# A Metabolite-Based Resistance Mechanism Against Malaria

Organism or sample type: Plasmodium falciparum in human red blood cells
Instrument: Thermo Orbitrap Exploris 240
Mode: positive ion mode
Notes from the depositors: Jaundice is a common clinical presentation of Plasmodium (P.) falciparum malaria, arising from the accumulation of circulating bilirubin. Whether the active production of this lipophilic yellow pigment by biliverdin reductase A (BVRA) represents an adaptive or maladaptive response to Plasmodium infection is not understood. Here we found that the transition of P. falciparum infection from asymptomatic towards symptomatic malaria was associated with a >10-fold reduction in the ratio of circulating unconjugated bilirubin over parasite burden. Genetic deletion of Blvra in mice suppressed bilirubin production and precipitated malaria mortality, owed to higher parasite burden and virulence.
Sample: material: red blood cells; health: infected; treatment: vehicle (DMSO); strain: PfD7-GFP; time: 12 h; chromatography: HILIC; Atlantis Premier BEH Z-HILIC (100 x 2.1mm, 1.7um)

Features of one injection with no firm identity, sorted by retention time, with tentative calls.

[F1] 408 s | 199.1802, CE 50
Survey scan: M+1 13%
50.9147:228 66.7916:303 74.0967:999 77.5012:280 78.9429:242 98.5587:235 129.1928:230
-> Composition C11H23N2O+; not identified further. Much of the strong signal is not assigned to this ion.

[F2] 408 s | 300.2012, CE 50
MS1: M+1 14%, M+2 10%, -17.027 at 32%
71.6694:833 89.0605:999[C4H9O2+]
-> Ion formula probably C12H30NO7+. Another ion of the same compound would help confirm this. Confidence 0.84.

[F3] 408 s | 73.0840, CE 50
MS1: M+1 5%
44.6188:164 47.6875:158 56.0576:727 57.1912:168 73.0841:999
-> Composition C4H10N+; not identified further. What was isolated is the M+1 isotope of that ion.

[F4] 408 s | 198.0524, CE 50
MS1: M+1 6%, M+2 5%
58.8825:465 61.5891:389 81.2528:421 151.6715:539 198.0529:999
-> Composition C7H13KNO3+; not identified further. Another ion of the same compound would help confirm this. Much of the strong signal is not assigned to this ion.

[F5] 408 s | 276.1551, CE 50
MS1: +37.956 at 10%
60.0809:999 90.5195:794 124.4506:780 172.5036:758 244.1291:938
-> Likely formula C11H21N3O5 ([M+H]+, ion C11H22N3O5+).

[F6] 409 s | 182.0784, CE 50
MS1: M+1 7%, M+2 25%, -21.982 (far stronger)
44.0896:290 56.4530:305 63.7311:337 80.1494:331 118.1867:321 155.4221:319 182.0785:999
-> Composition C7H13NNaO3+; not identified further. A better scan would help confirm this. Much of the strong signal is not assigned to this ion.

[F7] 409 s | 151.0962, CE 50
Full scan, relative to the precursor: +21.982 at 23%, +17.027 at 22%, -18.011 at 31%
43.4439:401 45.0335:999[C2H5O+]
-> Composition C6H15O4+; not identified further. A better scan would help confirm this. Confidence 0.98.
Possible structures for C6H14O4 [M+H]+ (probability): Triethylene glycol, OCCOCCOCCO, p=0.14 | 2,4-dimethoxybutane-1,3-diol, COCC(O)C(CO)OC, p=0.04 | not listed, p=0.82

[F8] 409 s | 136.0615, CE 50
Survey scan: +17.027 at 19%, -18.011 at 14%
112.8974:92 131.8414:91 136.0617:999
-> Ion formula probably C5H6N5+. A better scan would help confirm this.
